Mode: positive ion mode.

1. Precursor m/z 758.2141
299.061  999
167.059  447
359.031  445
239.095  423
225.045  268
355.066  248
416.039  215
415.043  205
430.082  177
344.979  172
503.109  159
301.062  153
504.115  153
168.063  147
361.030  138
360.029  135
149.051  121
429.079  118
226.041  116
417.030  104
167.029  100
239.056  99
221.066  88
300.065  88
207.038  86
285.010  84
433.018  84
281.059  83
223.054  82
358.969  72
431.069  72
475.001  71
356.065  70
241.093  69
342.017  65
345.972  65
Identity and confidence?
Likely siloxane background ion. RT 0.6 min.

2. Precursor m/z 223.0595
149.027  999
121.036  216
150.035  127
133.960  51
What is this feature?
Composition C11H11O5+; not identified further. Much of the strong signal is not assigned to this ion. RT 0.9 min.

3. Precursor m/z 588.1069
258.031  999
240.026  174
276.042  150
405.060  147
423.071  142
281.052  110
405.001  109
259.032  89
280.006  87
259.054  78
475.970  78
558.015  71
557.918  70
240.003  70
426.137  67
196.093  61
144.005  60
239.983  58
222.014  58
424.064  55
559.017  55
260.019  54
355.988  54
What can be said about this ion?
Tentative formulas, best first: C18H27N3O17P+ (score 0.10, explains 88%). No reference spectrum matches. RT 1.5 min.

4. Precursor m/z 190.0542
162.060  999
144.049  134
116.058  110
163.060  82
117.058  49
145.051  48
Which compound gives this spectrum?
Likely formula C7H11NO3S ([M+H]+, ion C7H12NO3S+). A better scan would help confirm this. RT 1.5 min.
Chance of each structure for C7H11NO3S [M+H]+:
- CC(NC1CCSC1=O)C(=O)O 0.08
- CC1(C)SCC(C(=O)O)N1C=O 0.07
- 3-[formyl(methyl)amino]thiolane-3-carboxylic acid, CN(C=O)C1(C(=O)O)CCSC1 0.04
- 3-formyl-5,5-dimethyl-1,3-thiazolidine-4-carboxylic acid, CC1(C)SCN(C=O)C1C(=O)O 0.03
- 6,6-dimethyl-5-oxothiomorpholine-3-carboxylic acid, CC1(C)SCC(C(=O)O)NC1=O 0.03
- something else 0.75
Annotated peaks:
- 144.049 C6H10NOS+ loss of CH2O2
- 162.060 C6H12NO2S+ loss of CO

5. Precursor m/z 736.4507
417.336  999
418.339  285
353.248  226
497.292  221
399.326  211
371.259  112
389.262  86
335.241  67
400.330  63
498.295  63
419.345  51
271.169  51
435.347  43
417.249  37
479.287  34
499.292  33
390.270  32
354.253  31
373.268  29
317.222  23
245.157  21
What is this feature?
Tentative formulas, best first: C40H67NO9P+ (score 0.13, explains 100%). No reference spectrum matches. RT 4.7 min.

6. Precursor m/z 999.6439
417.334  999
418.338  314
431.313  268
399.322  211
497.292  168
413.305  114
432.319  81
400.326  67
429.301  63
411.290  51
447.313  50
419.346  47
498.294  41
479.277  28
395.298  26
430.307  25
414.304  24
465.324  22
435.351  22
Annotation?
Ion formula probably C54H92N2NaO13+. Another ion of the same compound would help confirm this. RT 4.7 min.

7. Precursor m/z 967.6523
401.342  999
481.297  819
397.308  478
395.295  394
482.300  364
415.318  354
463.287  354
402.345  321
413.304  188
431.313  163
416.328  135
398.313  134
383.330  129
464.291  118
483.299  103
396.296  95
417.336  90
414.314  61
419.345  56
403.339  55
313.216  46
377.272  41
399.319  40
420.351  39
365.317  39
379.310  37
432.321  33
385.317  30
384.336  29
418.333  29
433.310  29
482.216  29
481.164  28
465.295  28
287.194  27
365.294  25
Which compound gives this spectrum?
Ion formula probably C54H92N2NaO11+. Another ion of the same compound would help confirm this. RT 5.4 min.
Annotated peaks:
- 395.295 C27H39O2+
- 401.342 C27H45O2+

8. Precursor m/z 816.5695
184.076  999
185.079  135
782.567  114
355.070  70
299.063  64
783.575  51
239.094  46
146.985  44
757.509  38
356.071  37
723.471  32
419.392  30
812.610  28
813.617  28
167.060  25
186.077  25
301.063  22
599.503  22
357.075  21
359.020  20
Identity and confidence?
Probably PC 36:3;O2, C44H82NO10P, as [M+H]+. RT 8.6 min.
Annotated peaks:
- 146.985 C4H4O4P+
- 184.076 C12H10NO+

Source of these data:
Source given for the study: animalia
Acquired on: maXis
Preparation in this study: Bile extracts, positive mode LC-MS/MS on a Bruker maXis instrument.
Material: bile
Method: positive mode LC-MS/MS, maXis
Data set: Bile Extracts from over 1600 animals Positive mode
Keywords: Bile Acids, Animals, Bile Salts
Repository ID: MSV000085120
